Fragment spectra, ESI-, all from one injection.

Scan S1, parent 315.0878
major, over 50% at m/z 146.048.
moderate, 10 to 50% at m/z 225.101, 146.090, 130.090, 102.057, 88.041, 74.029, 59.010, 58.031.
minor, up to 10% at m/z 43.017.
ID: Low-mass fragments fit 102.057 C4H8NO2-, 88.041 C3H6NO2-, 43.017 C2H3O-. RT = 269 s

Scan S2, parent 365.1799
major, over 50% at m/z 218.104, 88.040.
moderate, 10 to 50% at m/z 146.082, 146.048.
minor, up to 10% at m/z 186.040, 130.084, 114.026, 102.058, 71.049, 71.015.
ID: Low-mass fragments fit 146.082 C6H12NO3-, 88.040 C3H6NO2-, 71.015 C3H3O2-. RT = 270 s

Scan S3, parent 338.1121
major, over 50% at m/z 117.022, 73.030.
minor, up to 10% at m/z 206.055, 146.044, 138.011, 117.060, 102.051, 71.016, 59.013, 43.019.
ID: Low-mass fragments fit 73.030 C3H5O2-, 59.013 C2H3O2-, 43.019 C2H3O-. RT = 269 s

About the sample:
Source: Homo sapiens
Instrument: ABI Sciex 6600 TripleTOF
Sample: genotype: circLARP2 knockout; material: Cultured cells; strain: PLC/PRF/5 (PLC) hepatocellular carcinoma cell line; chromatography: HILIC; ACQUITY UPLC BEH Amide (100 x 2.1mm,1.7um)
Study: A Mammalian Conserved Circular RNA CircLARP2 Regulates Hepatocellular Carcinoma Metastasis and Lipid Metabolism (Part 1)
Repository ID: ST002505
